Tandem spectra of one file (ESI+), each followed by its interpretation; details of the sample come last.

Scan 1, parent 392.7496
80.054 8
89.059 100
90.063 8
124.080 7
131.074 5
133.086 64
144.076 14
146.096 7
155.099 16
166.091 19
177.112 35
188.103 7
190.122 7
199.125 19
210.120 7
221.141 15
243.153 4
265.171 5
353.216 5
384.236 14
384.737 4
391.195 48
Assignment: Small ions: 146.096 C10H12N+, 89.059 C4H9O2+. No formula scored well. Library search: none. Retention time: 191 s.

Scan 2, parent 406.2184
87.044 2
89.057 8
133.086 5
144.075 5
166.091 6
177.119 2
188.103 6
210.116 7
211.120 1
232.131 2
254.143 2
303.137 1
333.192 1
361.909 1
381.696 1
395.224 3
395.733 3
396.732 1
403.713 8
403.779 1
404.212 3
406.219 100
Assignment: Probably not a sample metabolite as such: magnesium adduct ion, MgC16H35N4O4Cl+. Estimated probability 0.51. Retention time: 192 s.

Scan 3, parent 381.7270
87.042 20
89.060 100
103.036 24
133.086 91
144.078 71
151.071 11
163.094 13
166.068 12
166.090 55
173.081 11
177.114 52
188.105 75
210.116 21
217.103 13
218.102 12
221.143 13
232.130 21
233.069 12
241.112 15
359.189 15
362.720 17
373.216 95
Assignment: Small ions: 133.086 C6H13O3+, 89.060 C4H9O2+. No formula scored well. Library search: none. Retention time: 190 s.

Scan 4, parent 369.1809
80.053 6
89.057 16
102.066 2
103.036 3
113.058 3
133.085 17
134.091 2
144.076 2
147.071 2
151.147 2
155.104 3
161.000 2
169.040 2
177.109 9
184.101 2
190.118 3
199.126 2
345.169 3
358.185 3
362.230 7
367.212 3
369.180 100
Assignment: Ion formula C21H25N2O4+; adduct and structure open. A better scan would help confirm this. Retention time: 188 s.

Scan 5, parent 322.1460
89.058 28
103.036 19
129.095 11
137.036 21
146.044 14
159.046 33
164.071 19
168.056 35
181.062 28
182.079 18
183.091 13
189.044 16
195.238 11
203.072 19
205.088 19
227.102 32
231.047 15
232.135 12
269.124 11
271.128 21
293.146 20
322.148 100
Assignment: No formula scored well. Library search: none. Retention time: 180 s.

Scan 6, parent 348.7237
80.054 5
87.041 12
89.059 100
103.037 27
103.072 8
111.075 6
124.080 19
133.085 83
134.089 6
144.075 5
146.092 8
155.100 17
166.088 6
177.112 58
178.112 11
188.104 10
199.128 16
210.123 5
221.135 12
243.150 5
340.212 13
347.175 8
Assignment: Small ions: 146.092 C5H12N3O2+, 89.059 C4H9O2+. No formula scored well. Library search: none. Retention time: 186 s.

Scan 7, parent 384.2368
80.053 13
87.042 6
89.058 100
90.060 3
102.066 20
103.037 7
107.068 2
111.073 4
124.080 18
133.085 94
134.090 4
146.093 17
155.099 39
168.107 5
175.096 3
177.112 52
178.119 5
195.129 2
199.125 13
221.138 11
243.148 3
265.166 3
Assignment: Best ion formula, uncertain: C20H34NO6+. A better scan would help confirm this. Estimated probability 0.84. Retention time: 192 s.
Fragment ions: 221.138 = C10H21O5+ loss of C10H13NO; 177.112 = C8H17O4+; 133.085 = C6H13O3+

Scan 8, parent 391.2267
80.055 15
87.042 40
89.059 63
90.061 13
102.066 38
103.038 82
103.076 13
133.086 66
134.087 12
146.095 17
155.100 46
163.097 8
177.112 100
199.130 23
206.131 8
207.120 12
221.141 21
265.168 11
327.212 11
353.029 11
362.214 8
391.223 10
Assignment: Probably not a sample metabolite as such: magnesium adduct ion, MgC14H36N2O7Na+. Estimated probability 0.58. Retention time: 194 s.

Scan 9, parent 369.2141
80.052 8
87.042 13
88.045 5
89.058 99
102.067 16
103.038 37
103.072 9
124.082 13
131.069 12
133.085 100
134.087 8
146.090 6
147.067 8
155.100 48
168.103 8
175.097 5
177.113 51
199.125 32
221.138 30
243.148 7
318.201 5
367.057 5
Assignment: Probably not a sample metabolite as such: magnesium adduct ion, MgC15H36NO5Cl+. Estimated probability 0.52. Retention time: 190 s.

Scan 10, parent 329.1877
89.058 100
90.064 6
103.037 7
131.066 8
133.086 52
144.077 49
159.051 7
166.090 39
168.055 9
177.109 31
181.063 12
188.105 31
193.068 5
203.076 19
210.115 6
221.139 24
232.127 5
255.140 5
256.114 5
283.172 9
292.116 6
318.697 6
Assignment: Best ion formula, uncertain: C19H25N2O3+. A better scan would help confirm this. Much of the strong signal is not assigned to this ion. Retention time: 182 s.

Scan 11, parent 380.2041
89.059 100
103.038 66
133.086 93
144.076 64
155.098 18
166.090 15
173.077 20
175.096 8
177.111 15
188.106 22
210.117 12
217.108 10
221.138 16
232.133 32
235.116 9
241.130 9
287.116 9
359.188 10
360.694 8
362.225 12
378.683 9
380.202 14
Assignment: Best ion formula, uncertain: C20H30NO6+. A better scan would help confirm this. Estimated probability 0.68. Retention time: 190 s.
Fragment ions: 380.202 = precursor; 235.116 = C10H19O6+ loss of C10H11N; 232.133 = C14H18NO2+ loss of C6H12O4; 221.138 = C10H21O5+ loss of C10H9NO; 217.108 = C13H15NO2+•; 188.106 = C12H14NO+ loss of C8H16O5; 177.111 = C8H17O4+; 175.096 = C8H15O4+; 133.086 = C6H13O3+; 103.038 = C4H7O3+; 89.059 = C4H9O2+

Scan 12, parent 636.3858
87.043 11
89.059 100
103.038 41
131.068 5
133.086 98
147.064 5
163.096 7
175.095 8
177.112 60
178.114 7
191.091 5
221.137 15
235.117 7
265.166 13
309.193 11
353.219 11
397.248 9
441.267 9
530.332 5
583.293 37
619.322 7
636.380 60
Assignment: Small ions: 89.059 C4H9O2+, 87.043 C4H7O2+. No formula scored well. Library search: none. Retention time: 183 s.

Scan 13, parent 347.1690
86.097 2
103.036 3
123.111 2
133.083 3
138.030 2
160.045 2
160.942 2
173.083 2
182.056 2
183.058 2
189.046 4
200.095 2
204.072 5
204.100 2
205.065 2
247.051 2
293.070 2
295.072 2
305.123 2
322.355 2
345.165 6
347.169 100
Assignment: Losses from the precursor: C3H6 to 305.123. Small ions: 86.097 C5H12N+. No formula scored well. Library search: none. Retention time: 183 s.

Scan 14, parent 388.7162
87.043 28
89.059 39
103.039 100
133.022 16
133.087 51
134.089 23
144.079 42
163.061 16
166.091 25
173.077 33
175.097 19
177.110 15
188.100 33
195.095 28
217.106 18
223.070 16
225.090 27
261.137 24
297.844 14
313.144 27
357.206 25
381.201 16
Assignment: Small ions: 103.039 C4H7O3+, 89.059 C4H9O2+. No formula scored well. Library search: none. Retention time: 191 s.

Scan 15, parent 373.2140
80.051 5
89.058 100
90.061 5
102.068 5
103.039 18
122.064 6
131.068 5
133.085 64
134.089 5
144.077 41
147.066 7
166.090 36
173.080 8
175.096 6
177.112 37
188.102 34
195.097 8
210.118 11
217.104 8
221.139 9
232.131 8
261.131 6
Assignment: Probably not a sample metabolite as such: magnesium adduct ion, MgC11H33N4O8+. Estimated probability 0.58. Retention time: 189 s.

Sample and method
Organism or sample type: Homo sapiens
Instrument: maXis
Study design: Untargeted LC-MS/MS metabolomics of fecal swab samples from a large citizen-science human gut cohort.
Clinical group: healthy
Extract: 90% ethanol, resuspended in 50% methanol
Material: feces
Study: AmericanGut3K dataset
